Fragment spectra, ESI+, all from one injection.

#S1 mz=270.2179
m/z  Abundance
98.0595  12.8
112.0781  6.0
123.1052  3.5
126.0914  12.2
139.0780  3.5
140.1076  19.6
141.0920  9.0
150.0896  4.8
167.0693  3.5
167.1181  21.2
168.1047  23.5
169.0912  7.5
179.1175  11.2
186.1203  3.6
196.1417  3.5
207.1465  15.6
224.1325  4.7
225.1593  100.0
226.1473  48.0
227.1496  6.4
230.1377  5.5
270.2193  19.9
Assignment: The ion is C14H28N3O2+. A better scan would help confirm this. Eluted at 12.0 min.
Peak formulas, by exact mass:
270.2193 C14H28N3O2+ precursor
225.1593 C12H21N2O2+ (loss of C2H7N)
167.1181 C9H15N2O+
141.0920 C8H13O2+
140.1076 C8H14NO+
126.0914 C7H12NO+
98.0595 C5H8NO+

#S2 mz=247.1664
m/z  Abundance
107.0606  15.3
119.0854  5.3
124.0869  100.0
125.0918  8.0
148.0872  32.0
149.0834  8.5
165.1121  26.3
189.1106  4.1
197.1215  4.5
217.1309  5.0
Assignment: Tentative composition C12H19N6+. Eluted at 9.6 min.
Peak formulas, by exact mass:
148.0872 C8H10N3+ (loss of C4H9N3)
124.0869 C6H10N3+
107.0606 C6H7N2+

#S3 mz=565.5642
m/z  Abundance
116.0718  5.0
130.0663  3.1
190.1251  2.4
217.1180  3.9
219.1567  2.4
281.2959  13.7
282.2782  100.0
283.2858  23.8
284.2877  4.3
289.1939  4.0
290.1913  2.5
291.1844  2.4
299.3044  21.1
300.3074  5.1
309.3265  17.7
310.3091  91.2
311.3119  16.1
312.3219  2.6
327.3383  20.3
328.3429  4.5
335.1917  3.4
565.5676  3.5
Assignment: [M+H]+ of C36H72N2O2; probably N-[2-(hexadecanoylamino)ethyl]octadecanamide, CCCCCCCCCCCCCCCCCC(=O)NCCNC(=O)CCCCCCCCCCCCCCC or a near isomer. Eluted at 9.6 min.

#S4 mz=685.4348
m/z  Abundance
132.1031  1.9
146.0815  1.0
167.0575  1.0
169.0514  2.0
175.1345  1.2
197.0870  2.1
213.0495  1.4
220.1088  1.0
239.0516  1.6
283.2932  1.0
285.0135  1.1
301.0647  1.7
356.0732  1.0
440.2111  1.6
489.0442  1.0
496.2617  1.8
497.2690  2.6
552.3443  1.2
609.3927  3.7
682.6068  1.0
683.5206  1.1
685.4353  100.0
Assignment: Tentative composition C42H63NaO4P+. Another ion of the same compound would help confirm this. Eluted at 10.3 min.

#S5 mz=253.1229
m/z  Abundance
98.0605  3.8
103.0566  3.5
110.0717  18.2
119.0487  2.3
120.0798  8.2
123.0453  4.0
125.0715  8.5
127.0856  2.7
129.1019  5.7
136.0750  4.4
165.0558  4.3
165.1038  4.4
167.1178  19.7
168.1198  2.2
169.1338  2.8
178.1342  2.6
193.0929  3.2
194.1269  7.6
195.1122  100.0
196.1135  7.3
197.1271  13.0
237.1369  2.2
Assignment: Low-mass fragments fit 129.1019 C6H13N2O+, 110.0717 C5H8N3+. No formula scored well. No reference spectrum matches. Eluted at 1.8 min.

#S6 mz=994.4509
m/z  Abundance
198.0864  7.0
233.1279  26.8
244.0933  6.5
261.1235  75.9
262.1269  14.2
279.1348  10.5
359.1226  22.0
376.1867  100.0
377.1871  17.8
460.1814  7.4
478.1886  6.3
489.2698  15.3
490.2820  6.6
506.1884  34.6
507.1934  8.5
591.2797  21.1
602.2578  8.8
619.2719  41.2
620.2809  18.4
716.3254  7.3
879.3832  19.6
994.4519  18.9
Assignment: Tentative composition C47H64N9O15+. Eluted at 6.7 min.
Peak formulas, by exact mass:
994.4519 C47H64N9O15+ precursor
879.3832 C46H53N7O11+•
261.1235 C14H17N2O3+
233.1279 C13H17N2O2+

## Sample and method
Species: Cutibacterium acnes
Instrument: maXis
Sample: medium: BHI with XAD16; setting: anaerobic; material: culture XAD16 extract; strain: KPA171202; treatment: monoculture; extract: methanol-water (4:1); method: C18 reversed phase, maXis Q-TOF, ESI positive
Project: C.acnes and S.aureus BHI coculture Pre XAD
